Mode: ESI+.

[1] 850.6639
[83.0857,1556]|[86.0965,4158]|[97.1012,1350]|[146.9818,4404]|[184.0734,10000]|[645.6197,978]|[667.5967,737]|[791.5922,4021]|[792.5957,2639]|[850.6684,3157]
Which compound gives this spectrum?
A weak lead: PC O-42:5, C50H92NO7P, [M+H]+. Retention time: 7.9 min.
Peaks:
- 850.6684 precursor
- 792.5957 C46H83NO7P+
- 791.5922 C47H84O7P+
- 645.6197 C43H81O3+
- 184.0734 C5H15NO4P+
- 97.1012 C7H13+
- 86.0965 C5H12N+
- 83.0857 C6H11+

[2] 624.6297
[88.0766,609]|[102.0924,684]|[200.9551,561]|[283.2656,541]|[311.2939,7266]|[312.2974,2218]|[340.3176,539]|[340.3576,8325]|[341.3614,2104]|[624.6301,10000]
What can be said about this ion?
Tentatively 2-[2-hydroxyethyl(octadecyl)amino]ethyl octadecanoate, CCCCCCCCCCCCCCCCCCN(CCO)CCOC(=O)CCCCCCCCCCCCCCCCC or a related isomer (C40H81NO3, [M+H]+). Class: Fatty Acyls. Retention time: 7.9 min.
Peaks:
- 624.6301 precursor
- 340.3576 C22H46NO+
- 311.2939 C20H39O2+
- 283.2656 C18H35O2+
- 102.0924 C5H12NO+
- 88.0766 C4H10NO+
Possible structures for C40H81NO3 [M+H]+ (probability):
- 2-[2-hydroxyethyl(octadecyl)amino]ethyl octadecanoate, CCCCCCCCCCCCCCCCCCN(CCO)CCOC(=O)CCCCCCCCCCCCCCCCC, p=0.69
- something else, p=0.31

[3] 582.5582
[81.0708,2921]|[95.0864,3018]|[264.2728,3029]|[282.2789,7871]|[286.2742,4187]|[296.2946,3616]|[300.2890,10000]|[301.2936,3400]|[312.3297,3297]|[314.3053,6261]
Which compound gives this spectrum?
Ranked ion formulas (unconfirmed): C35H72N3O3+, score 0.09. Low-mass fragments fit 95.0864 C7H11+, 81.0708 C6H9+. Retention time: 7.9 min.

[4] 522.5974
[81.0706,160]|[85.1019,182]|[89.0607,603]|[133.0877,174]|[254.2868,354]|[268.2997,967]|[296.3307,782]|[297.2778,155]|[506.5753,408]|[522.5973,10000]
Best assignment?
Ion formula C36H76N+; adduct and structure open. Retention time: 7.9 min.

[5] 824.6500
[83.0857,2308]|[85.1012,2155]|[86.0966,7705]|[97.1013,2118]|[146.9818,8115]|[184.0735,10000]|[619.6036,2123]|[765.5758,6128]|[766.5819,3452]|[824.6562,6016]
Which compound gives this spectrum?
A weak lead: PC O-40:4, C48H90NO7P, [M+H]+. Another ion of the same compound would help confirm this. Retention time: 7.9 min.
Peaks:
- 824.6562 precursor
- 765.5758 C45H82O7P+
- 619.6036 C41H79O3+
- 184.0735 C5H15NO4P+
- 97.1013 C7H13+
- 86.0966 C5H12N+
- 85.1012 C6H13+
- 83.0857 C6H11+

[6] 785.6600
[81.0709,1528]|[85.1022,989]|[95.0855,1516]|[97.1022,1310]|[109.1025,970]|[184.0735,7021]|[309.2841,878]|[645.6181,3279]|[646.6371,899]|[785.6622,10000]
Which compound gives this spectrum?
Low-mass fragments fit 109.1025 C8H13+, 97.1022 C7H13+, 95.0855 C7H11+, 85.1022 C6H13+, 81.0709 C6H9+. Retention time: 7.9 min.

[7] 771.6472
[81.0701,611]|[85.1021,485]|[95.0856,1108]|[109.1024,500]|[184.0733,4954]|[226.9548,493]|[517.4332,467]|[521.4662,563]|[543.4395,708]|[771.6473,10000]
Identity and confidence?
Low-mass fragments fit 109.1024 C8H13+, 95.0856 C7H11+, 85.1021 C6H13+, 81.0701 C6H9+. Retention time: 7.9 min.

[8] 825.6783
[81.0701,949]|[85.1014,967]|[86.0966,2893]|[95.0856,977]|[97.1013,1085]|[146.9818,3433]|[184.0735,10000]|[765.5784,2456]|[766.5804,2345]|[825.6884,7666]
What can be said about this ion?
Low-mass fragments fit 97.1013 C7H13+, 95.0856 C7H11+, 86.0966 C5H12N+, 85.1014 C6H13+, 81.0701 C6H9+. Retention time: 7.9 min.

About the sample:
Acquired on: Q Exactive
Study design: Hair follicle extracts were analysed to detect propimycin, a cyclic peptide potentially produced by Propionibacterium acnes in skin pores. Untargeted LC-MS was combined with targeted analysis. Samples include patient follicle extracts, colony samples, blanks and standards.
Preparation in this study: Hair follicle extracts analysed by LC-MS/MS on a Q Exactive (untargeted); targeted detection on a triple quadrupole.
Run type: standard
Study: hair follicles propimycin detection
Accession: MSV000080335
